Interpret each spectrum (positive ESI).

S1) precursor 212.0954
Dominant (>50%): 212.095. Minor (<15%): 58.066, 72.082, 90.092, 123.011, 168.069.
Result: The ion is C7H18NO4S+. Likely class: Organic sulfonic acids and derivatives. RT 167 s. Energy setting: 35.
Chance of each structure for C7H17NO4S [M+H]+: C[N+](C)(CCO)CCCS(=O)(=O)[O-], p=0.30; other, p=0.70
Peak formulas, by exact mass: 58.066 C3H8N+; 72.082 C4H10N+; 90.092 C4H12NO+; 123.011 C3H7O3S+ (loss of C4H11NO); 168.069 C5H14NO3S+ (loss of C2H4O); 212.095 C7H18NO4S+ precursor

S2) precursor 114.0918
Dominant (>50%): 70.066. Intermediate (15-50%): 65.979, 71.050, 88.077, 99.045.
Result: C6H12NO+; most likely C6H11NO as [M+H]+. No structure assigned. RT 170 s. Energy setting: 35.
Chance of each structure for C6H11NO [M+H]+: 2,4,5-trimethyl-2,5-dihydro-1,3-oxazole, CC1=NC(C)OC1C, p=0.14; N-(2-ethenoxyethyl)ethanimine, C=COCCN=CC, p=0.04; other, p=0.82
Peak formulas, by exact mass: 70.066 C4H8N+ (loss of C2H4O); 71.050 C4H7O+ (loss of C2H5N); 88.077 C4H10NO+ (loss of C2H2)

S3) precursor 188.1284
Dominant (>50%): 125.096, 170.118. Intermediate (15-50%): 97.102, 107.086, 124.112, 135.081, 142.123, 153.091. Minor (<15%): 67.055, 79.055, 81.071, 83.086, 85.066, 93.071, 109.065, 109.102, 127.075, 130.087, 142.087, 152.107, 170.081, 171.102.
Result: Tentatively 9-amino-9-oxononanoic acid, NC(=O)CCCCCCCC(=O)O (C9H17NO3, [M+H]+). RT 173 s. Energy setting: 35.
Chance of each structure for C9H17NO3 [M+H]+: 9-amino-9-oxononanoic acid, NC(=O)CCCCCCCC(=O)O, p=0.52; 8-amino-7-oxononanoic acid, CC(N)C(=O)CCCCCC(=O)O, p=0.07; 8-amino-2-methyl-8-oxooctanoic acid, CC(CCCCCC(N)=O)C(=O)O, p=0.05; other, p=0.36
Peak formulas, by exact mass: 67.055 C5H7+; 79.055 C6H7+; 83.086 C6H11+; 85.066 C5H9O+; 93.071 C7H9+ (loss of C2H9NO3); 97.102 C7H13+ (loss of C2H5NO3); 107.086 C8H11+ (loss of CH7NO3); 109.065 C7H9O+ (loss of C2H9NO2); 109.102 C8H13+ (loss of CH5NO3); 124.112 C8H14N+ (loss of CH2O2 + H2O); 125.096 C8H13O+ (loss of CH5NO2); 127.075 C7H11O2+ (loss of C2H7NO); 130.087 C6H12NO2+ (loss of C3H6O); 135.081 C9H11O+ (loss of 2 H2O + NH3); 142.123 C8H16NO+ (loss of CH2O2); 152.107 C9H14NO+ (loss of 2 H2O); 153.091 C9H13O2+ (loss of H2O + NH3); 170.118 C9H16NO2+ (loss of H2O); 171.102 C9H15O3+ (loss of NH3)

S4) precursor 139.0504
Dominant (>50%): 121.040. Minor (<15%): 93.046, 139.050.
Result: C6H7N2O2+; most likely C6H6N2O2 as [M+H]+. No structure assigned. RT 176 s. Energy setting: 35.
Chance of each structure for C6H6N2O2 [M+H]+: Urocanic acid, O=C(O)C=Cc1cnc[nH]1, p=0.38; 2-aminonicotinic acid, Nc1ncccc1C(=O)O, p=0.10; 4-aminonicotinic acid, Nc1ccncc1C(=O)O, p=0.06; other, p=0.46
Peak formulas, by exact mass: 121.040 C6H5N2O+ (loss of H2O); 139.050 C6H7N2O2+ precursor

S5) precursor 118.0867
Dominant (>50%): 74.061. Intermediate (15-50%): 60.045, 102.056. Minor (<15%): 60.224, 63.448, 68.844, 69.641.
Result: The ion is C5H12NO2+. RT 179 s. Energy setting: 35.
Peak formulas, by exact mass: 60.045 C2H6NO+ (loss of C3H6O); 74.061 C3H8NO+ (loss of C2H4O); 102.056 C4H8NO2+ (loss of CH4)

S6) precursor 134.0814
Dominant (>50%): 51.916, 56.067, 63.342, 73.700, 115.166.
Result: The ion is C5H12NO3+. A better scan would help confirm this. Much of the strong signal is not assigned to this ion. RT 182 s. Energy setting: 35.

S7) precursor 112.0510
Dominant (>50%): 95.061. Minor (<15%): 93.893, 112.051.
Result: The ion is C4H6N3O+. A better scan would help confirm this. Much of the strong signal is not assigned to this ion. The spectrum may be mixed. RT 183 s. Energy setting: 35.

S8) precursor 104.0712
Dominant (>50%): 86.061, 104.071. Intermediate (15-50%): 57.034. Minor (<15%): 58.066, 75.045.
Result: [M+H]+ of C4H9NO2; a weak lead is 3-aminoisobutanoic acid, CC(CN)C(=O)O or something close to it. RT 186 s. Energy setting: 35.
Chance of each structure for C4H9NO2 [M+H]+: 3-aminoisobutanoic acid, CC(CN)C(=O)O, p=0.40; other, p=0.60
Peak formulas, by exact mass: 57.034 C3H5O+ (loss of CH5NO); 58.066 C3H8N+ (loss of CH2O2); 86.061 C4H8NO+ (loss of H2O); 104.071 C4H10NO2+ precursor

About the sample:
Organism: Mus musculus
MS platform: Thermo Q Exactive Orbitrap
Preparation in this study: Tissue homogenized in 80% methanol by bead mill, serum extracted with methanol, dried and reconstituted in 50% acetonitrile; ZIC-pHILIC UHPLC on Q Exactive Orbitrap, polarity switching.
Genotype: Akita diabetic dam
Treatment: 13C-glucose infusion of dam for 3 hours
Material: fetal heart
Time: embryonic day 10
Health: diabetic pregnancy (hyperglycemic)
Data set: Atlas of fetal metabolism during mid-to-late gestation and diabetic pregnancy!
